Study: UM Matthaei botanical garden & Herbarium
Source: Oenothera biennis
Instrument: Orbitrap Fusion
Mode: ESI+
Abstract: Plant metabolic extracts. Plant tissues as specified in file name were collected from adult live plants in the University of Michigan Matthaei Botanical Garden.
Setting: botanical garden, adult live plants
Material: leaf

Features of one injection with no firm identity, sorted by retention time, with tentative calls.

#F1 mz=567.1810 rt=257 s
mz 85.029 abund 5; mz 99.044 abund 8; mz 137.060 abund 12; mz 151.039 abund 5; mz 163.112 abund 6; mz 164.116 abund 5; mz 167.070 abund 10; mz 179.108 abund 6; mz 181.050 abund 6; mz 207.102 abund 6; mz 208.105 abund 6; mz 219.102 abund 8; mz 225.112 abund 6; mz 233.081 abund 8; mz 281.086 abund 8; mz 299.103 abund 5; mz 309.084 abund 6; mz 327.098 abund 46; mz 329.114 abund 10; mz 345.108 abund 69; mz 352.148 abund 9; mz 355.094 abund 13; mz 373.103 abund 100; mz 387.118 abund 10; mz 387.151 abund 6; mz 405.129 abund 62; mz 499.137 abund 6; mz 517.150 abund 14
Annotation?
Neutral losses: C6H10O5 to 405.129, C6H12O6 to 387.118. Fragments with one fitting formula: 163.112 C11H15O+, 151.039 C8H7O3+, 99.044 C5H7O2+.

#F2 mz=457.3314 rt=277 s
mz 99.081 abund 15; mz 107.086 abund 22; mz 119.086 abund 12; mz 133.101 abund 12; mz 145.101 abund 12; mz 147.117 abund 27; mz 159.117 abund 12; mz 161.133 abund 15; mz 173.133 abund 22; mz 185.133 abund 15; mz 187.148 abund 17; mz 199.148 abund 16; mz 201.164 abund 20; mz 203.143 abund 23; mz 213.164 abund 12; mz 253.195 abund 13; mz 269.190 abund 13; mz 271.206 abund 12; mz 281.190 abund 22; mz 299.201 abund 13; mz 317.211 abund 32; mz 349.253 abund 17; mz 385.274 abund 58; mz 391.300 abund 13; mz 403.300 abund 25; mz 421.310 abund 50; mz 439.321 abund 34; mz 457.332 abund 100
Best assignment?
Composition C29H45O4+; not identified further.
Peaks: 99.081 C6H11O+; 107.086 C8H11+; 119.086 C9H11+; 133.101 C10H13+; 145.101 C11H13+; 147.117 C11H15+; 159.117 C12H15+; 161.133 C12H17+; 173.133 C13H17+; 185.133 C14H17+; 187.148 C14H19+; 199.148 C15H19+; 201.164 C15H21+; 203.143 C14H19O+; 213.164 C16H21+; 253.195 C19H25+; 271.206 C19H27O+; 281.190 C20H25O+; 299.201 C20H27O2+; 317.211 C20H29O3+; 391.300 C28H39O+ (loss of CH6O3); 457.332 C29H45O4+ precursor

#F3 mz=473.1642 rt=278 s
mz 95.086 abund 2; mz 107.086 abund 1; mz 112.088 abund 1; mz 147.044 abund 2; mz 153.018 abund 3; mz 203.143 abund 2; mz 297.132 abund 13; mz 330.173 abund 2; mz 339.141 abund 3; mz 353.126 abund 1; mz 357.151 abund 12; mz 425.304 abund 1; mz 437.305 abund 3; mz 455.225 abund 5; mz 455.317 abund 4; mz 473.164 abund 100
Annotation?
Composition C19H30NaO12+; not identified further. This ion alone may not settle the call.

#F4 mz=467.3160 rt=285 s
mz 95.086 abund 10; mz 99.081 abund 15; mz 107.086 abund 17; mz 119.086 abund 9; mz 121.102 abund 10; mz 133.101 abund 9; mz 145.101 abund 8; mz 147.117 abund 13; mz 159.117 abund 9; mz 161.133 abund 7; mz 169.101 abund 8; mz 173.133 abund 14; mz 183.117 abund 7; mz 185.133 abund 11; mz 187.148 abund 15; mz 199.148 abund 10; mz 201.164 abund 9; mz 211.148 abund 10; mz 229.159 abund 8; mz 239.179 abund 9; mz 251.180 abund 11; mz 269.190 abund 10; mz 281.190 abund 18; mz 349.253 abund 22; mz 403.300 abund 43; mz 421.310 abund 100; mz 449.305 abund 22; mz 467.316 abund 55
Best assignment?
Composition C30H43O4+; not identified further.
Peaks: 95.086 C7H11+; 99.081 C6H11O+; 107.086 C8H11+; 119.086 C9H11+; 121.102 C9H13+; 133.101 C10H13+; 145.101 C11H13+; 147.117 C11H15+; 159.117 C12H15+; 161.133 C12H17+; 169.101 C13H13+; 173.133 C13H17+; 183.117 C14H15+; 185.133 C14H17+; 187.148 C14H19+; 199.148 C15H19+; 201.164 C15H21+; 211.148 C16H19+; 229.159 C16H21O+; 239.179 C18H23+; 251.180 C19H23+; 269.190 C19H25O+; 281.190 C20H25O+; 403.300 C29H39O+ (loss of CH2O2 + H2O); 449.305 C30H41O3+ (loss of H2O); 467.316 C30H43O4+ precursor

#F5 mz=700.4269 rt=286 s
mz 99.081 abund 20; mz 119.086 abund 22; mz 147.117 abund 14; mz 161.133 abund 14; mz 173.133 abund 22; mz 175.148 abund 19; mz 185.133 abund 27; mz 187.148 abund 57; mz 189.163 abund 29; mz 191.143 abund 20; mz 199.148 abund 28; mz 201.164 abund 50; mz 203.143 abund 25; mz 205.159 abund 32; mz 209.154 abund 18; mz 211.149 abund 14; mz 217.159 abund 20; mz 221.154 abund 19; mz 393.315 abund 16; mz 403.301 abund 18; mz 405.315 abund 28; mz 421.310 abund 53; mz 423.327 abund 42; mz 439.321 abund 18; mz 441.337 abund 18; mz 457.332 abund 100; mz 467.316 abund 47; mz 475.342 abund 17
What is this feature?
Likely CC1(C)CCC2(C(=O)OC3OC(CO)C(O)C(O)C3O)CCC3(C)C(=CCC4C5(C)CC(O)C(O)C(C)(CO)C5C(O)CC43C)C2C1O or a close isomer (C36H58O12, [M+NH4]+). Class: Prenol lipids.
Peaks: 99.081 C6H11O+; 119.086 C9H11+; 147.117 C11H15+; 161.133 C12H17+; 173.133 C13H17+; 175.148 C13H19+; 185.133 C14H17+; 187.148 C14H19+; 191.143 C13H19O+; 199.148 C15H19+; 201.164 C15H21+; 203.143 C14H19O+; 205.159 C14H21O+; 209.154 C13H21O2+; 211.149 C16H19+; 217.159 C15H21O+; 221.154 C14H21O2+; 441.337 C29H45O3+; 457.332 C29H45O4+; 475.342 C29H47O5+

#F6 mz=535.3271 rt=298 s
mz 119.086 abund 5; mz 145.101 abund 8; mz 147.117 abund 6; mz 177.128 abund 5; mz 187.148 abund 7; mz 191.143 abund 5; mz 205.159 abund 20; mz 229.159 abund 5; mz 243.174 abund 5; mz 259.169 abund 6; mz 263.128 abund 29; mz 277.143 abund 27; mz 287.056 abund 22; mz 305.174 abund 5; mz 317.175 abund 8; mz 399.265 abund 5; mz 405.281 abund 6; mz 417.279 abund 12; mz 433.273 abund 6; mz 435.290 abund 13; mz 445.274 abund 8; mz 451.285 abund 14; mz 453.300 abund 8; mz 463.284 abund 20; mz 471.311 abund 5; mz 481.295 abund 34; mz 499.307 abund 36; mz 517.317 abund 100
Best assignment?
[M+H]+ of C30H46O8; best candidate, uncertain: CC1(CO)CC(O)C2(C(=O)O)CCC34CC3(C=CC3C5(C)C(O)C(O)C(O)C(C)(CO)C5CCC34C)C2C1.
Ranked candidates for C30H46O8 [M+H]+: CC1(CO)CC(O)C2(C(=O)O)CCC34CC3(C=CC3C5(C)C(O)C(O)C(O)C(C)(CO)C5CCC34C)C2C1 (52%); CC1(C(=O)O)CC2C3=CCC4C5(C)CC(O)C(O)C(C)(CO)C5CCC4(C)C3(C)CCC2(C(=O)O)CC1O (6%); CC1(CO)CC(O)C2(C(=O)O)CCC34CC3(C=CC3C5(C)CC(O)C(O)C(CO)(CO)C5CCC34C)C2C1 (3%); other (39%)
Peaks: 119.086 C9H11+; 145.101 C11H13+; 147.117 C11H15+; 177.128 C12H17O+; 187.148 C14H19+; 205.159 C14H21O+; 229.159 C16H21O+; 243.174 C17H23O+; 259.169 C17H23O2+; 263.128 C15H19O4+; 287.056 C15H11O6+; 405.281 C28H37O2+; 417.279 C29H37O2+; 435.290 C29H39O3+; 445.274 C30H37O3+ (loss of H10O5); 451.285 C29H39O4+ (loss of CH8O4); 471.311 C29H43O5+ (loss of CH2O2 + H2O); 499.307 C30H43O6+ (loss of 2 H2O); 517.317 C30H45O7+ (loss of H2O)

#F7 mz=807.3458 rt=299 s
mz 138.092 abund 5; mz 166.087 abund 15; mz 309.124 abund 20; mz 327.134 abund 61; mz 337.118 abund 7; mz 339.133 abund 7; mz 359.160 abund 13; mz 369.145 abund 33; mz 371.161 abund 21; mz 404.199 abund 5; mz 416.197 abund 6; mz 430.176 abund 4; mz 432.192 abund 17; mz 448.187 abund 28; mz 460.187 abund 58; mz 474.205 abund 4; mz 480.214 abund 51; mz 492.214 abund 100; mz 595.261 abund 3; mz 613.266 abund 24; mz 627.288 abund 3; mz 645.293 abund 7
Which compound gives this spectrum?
[M+H]+ of C41H50N4O13; a weak lead is C=CC1=C(C)C(Cc2[nH]c(C3c4[nH]c(Cc5[nH]c(C=O)c(C)c5CCOC5OC(CO)C(O)C(O)C5O)c(C)c4C(=O)C3C(=O)OC)c(CCC(=O)O)c2C)NC1=O or something close to it.
Ranked candidates for C41H50N4O13 [M+H]+: C=CC1=C(C)C(Cc2[nH]c(C3c4[nH]c(Cc5[nH]c(C=O)c(C)c5CCOC5OC(CO)C(O)C(O)C5O)c(C)c4C(=O)C3C(=O)OC)c(CCC(=O)O)c2C)NC1=O (59%); other (41%)
Peaks: 138.092 C8H12NO+; 166.087 C9H12NO2+; 309.124 C18H17N2O3+; 369.145 C20H21N2O5+; 371.161 C20H23N2O5+; 404.199 C24H26N3O3+; 416.197 C25H26N3O3+; 432.192 C25H26N3O4+; 448.187 C22H28N2O8+•; 460.187 C26H26N3O5+; 480.214 C26H30N3O6+; 492.214 C27H30N3O6+; 613.266 C33H41O11+

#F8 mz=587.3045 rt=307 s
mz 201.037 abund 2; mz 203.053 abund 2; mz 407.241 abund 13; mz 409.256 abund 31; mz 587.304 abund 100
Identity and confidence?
Neutral losses: C6H12O6 to 407.241.

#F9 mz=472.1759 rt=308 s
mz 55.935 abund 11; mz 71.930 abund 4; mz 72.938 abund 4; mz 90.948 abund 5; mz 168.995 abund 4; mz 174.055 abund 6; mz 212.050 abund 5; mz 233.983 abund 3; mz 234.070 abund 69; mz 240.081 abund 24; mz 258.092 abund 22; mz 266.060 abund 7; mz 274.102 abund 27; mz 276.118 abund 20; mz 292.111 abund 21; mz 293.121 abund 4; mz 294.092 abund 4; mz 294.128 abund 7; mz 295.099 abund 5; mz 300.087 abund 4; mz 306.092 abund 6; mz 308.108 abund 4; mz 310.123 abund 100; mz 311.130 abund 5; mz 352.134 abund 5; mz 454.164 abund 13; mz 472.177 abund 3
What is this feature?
Likely iron adduct ion: FeC18H39NO7Cl+.

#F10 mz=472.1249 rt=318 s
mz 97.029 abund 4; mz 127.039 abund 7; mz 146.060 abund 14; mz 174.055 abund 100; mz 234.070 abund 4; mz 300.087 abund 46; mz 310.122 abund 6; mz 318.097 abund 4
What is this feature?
Fragments with one fitting formula: 146.060 C9H8NO+, 127.039 C6H7O3+.

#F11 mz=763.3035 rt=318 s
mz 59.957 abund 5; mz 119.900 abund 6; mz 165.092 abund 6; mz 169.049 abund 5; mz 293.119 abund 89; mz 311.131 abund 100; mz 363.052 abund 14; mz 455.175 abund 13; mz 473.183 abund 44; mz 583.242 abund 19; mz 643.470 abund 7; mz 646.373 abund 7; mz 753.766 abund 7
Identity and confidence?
Neutral losses: C6H12O6 to 583.242. Fragments with one fitting formula: 165.092 C10H13O2+.

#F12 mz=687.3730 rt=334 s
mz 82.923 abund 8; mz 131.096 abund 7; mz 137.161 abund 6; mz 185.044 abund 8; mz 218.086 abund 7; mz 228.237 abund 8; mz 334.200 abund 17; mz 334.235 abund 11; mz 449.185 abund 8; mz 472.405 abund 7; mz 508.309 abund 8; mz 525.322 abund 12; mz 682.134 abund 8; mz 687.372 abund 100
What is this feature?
[M+Na]+ of C36H56O11; a weak lead is Ilexsaponin A1, CC1CCC2(C(=O)OC3OC(CO)C(O)C(O)C3O)CCC3(C)C(=CCC4C5(C)CCC(O)C(C)(C(=O)O)C5CCC43C)C2C1(C)O or something close to it.

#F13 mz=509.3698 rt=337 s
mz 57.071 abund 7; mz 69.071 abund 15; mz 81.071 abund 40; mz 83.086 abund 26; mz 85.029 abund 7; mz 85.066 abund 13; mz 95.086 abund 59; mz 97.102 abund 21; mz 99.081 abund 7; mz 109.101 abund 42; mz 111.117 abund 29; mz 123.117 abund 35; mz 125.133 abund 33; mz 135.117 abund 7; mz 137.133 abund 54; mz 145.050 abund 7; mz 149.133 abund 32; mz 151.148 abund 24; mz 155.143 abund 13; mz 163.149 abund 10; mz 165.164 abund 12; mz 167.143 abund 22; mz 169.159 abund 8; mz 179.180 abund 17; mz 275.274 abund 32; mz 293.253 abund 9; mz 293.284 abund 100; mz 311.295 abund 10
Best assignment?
Ranked ion formulas (unconfirmed): C26H53O9+ 0.53. If right, neutral C26H52O9, [M+H]+. If C26H53O9+: main product ions: 311.295 C20H39O2+, 275.274 C20H35+, 179.180 C13H23+, 169.159 C11H21O+, 167.143 C11H19O+, 165.164 C12H21+, 163.149 C12H19+, 155.143 C10H19O+, 151.148 C11H19+, 149.133 C11H17+, 145.050 C6H9O4+, 137.133 C10H17+, 135.117 C10H15+, 125.133 C9H17+, 123.117 C9H15+, 111.117 C8H15+, 109.101 C8H13+, 99.081 C6H11O+, 97.102 C7H13+, 95.086 C7H11+, 85.066 C5H9O+, 85.029 C4H5O2+, 83.086 C6H11+, 81.071 C6H9+, 69.071 C5H9+, 57.071 C4H9+.

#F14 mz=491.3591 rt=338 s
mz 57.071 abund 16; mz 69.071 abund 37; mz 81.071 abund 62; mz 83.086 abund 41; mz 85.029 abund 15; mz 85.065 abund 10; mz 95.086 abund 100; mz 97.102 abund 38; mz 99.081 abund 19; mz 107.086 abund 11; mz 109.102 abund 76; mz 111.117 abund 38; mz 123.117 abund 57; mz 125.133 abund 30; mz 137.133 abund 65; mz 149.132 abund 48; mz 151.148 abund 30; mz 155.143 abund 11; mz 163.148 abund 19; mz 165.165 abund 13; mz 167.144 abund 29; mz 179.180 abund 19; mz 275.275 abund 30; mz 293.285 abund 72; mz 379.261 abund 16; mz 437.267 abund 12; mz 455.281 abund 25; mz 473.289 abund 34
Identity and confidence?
Ranked ion formulas (unconfirmed): C26H51O8+ 0.55. If right, neutral C26H50O8, [M+H]+. If C26H51O8+: fragments: 293.285 C20H37O+, 179.180 C13H23+, 167.144 C11H19O+, 165.165 C12H21+, 163.148 C12H19+, 155.143 C10H19O+, 151.148 C11H19+, 149.132 C11H17+, 137.133 C10H17+, 125.133 C9H17+, 123.117 C9H15+, 111.117 C8H15+, 109.102 C8H13+, 107.086 C8H11+, 99.081 C6H11O+, 97.102 C7H13+, 95.086 C7H11+, 85.065 C5H9O+, 85.029 C4H5O2+, 83.086 C6H11+, 81.071 C6H9+, 69.071 C5H9+, 57.071 C4H9+.

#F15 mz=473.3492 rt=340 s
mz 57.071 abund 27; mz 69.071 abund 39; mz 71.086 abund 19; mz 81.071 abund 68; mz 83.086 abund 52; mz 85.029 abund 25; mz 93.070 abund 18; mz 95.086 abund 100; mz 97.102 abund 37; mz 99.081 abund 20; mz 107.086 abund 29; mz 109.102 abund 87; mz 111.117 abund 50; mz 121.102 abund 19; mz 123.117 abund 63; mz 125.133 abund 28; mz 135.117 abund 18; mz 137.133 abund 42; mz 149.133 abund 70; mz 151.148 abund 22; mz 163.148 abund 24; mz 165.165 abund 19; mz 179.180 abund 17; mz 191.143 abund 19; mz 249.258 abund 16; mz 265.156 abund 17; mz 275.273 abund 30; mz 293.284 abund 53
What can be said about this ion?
Tentative composition C26H49O7+. This ion alone may not settle the call.
Peaks: 57.071 C4H9+; 69.071 C5H9+; 71.086 C5H11+; 81.071 C6H9+; 83.086 C6H11+; 85.029 C4H5O2+; 93.070 C7H9+; 95.086 C7H11+; 97.102 C7H13+; 99.081 C6H11O+; 107.086 C8H11+; 109.102 C8H13+; 111.117 C8H15+; 121.102 C9H13+; 123.117 C9H15+; 125.133 C9H17+; 135.117 C10H15+; 137.133 C10H17+; 149.133 C11H17+; 151.148 C11H19+; 163.148 C12H19+; 165.165 C12H21+; 179.180 C13H23+; 191.143 C13H19O+; 249.258 C18H33+; 275.273 C20H35+; 293.284 C20H37O+

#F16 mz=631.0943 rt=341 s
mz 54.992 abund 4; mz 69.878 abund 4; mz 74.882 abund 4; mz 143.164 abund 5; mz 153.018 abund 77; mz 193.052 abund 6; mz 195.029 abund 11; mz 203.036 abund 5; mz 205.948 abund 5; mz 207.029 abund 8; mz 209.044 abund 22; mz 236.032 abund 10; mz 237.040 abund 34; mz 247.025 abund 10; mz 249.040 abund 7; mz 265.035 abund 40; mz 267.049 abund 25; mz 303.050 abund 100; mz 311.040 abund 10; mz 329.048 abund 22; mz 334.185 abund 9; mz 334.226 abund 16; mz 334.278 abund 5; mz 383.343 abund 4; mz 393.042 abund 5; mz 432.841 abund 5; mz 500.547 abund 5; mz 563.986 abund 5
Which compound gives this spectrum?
[M+H]+ of C28H22O17; a weak lead is O=C(OC1C(Oc2c(-c3ccc(O)c(O)c3)oc3cc(O)cc(O)c3c2=O)OC(C(=O)O)C(O)C1O)c1cc(O)c(O)c(O)c1 or something close to it.
Ranked candidates for C28H22O17 [M+H]+: O=C(OC1C(Oc2c(-c3ccc(O)c(O)c3)oc3cc(O)cc(O)c3c2=O)OC(C(=O)O)C(O)C1O)c1cc(O)c(O)c(O)c1 (35%); other (65%)
Peaks: 153.018 C7H5O4+; 195.029 C9H7O5+; 207.029 C10H7O5+; 237.040 C11H9O6+; 247.025 C12H7O6+; 249.040 C12H9O6+; 265.035 C12H9O7+; 303.050 C15H11O7+; 311.040 C13H11O9+

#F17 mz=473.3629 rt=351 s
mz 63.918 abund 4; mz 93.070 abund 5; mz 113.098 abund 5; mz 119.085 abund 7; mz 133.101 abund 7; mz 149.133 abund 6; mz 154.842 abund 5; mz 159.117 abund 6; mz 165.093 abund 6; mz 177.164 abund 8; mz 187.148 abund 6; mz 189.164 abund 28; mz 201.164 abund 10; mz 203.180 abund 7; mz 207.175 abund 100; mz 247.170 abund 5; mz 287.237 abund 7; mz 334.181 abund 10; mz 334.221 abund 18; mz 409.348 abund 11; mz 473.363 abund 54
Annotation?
Likely formula C30H48O4 ([M+H]+, ion C30H49O4+). Class: Prenol lipids.
Ranked candidates for C30H48O4 [M+H]+: Pomolic acid, CC1CCC2(C(=O)O)CCC3(C)C(=CCC4C5(C)CCC(O)C(C)(C)C5CCC43C)C2C1(C)O (39%); Siaresinol, CC1(C)CCC2(C(=O)O)CCC3(C)C(=CCC4C5(C)CCC(O)C(C)(C)C5CCC43C)C2C1O (4%); Priverogenin A, CC1(C)CC(O)C2(C=O)C(O)CC3(C)C(=CCC4C5(C)CCC(O)C(C)(C)C5CCC43C)C2C1 (3%); other (54%)
Peaks: 93.070 C7H9+; 119.085 C9H11+; 149.133 C11H17+; 159.117 C12H15+; 177.164 C13H21+; 187.148 C14H19+; 189.164 C14H21+; 201.164 C15H21+; 203.180 C15H23+; 207.175 C14H23O+; 247.170 C16H23O2+; 287.237 C20H31O+; 409.348 C29H45O+ (loss of CH2O2 + H2O); 473.363 C30H49O4+ precursor

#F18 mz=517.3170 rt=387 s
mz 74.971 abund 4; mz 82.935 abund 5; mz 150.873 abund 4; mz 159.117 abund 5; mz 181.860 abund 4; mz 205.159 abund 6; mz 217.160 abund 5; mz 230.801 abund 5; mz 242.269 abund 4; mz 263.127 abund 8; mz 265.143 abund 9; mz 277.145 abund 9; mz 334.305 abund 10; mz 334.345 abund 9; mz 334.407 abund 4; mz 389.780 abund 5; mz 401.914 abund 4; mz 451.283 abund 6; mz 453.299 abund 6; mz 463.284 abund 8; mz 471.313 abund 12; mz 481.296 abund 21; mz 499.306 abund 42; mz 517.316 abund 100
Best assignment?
Likely formula C30H44O7 ([M+H]+, ion C30H45O7+).
Peaks: 159.117 C12H15+; 205.159 C14H21O+; 217.160 C15H21O+; 277.145 C16H21O4+; 471.313 C29H43O5+ (loss of CH2O2); 481.296 C30H41O5+ (loss of 2 H2O); 499.306 C30H43O6+ (loss of H2O); 517.316 C30H45O7+ precursor

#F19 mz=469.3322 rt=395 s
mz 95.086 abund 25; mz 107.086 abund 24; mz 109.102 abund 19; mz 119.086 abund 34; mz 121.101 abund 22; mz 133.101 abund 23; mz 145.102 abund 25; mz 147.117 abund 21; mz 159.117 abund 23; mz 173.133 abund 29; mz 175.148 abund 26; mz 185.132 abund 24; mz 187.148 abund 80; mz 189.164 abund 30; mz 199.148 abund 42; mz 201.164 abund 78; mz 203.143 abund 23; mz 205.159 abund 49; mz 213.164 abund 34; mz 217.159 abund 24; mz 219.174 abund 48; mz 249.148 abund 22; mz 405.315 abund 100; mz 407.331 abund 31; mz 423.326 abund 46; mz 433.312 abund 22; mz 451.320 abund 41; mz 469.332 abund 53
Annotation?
Composition C30H45O4+; not identified further.
Peaks: 95.086 C7H11+; 107.086 C8H11+; 109.102 C8H13+; 119.086 C9H11+; 121.101 C9H13+; 133.101 C10H13+; 145.102 C11H13+; 147.117 C11H15+; 159.117 C12H15+; 173.133 C13H17+; 175.148 C13H19+; 185.132 C14H17+; 187.148 C14H19+; 189.164 C14H21+; 199.148 C15H19+; 201.164 C15H21+; 203.143 C14H19O+; 205.159 C14H21O+; 213.164 C16H21+; 217.159 C15H21O+; 219.174 C15H23O+; 407.331 C29H43O+ (loss of CH2O3); 433.312 C30H41O2+ (loss of 2 H2O); 469.332 C30H45O4+ precursor

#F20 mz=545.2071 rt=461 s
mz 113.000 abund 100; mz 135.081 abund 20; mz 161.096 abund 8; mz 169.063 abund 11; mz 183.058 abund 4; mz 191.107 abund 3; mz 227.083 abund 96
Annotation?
Fragments with one fitting formula: 161.096 C11H13O+, 135.081 C9H11O+.

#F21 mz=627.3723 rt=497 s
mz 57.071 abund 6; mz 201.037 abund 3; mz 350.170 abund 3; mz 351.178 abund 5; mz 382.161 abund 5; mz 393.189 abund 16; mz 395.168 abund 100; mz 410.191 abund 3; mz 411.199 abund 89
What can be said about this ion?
Unassigned.
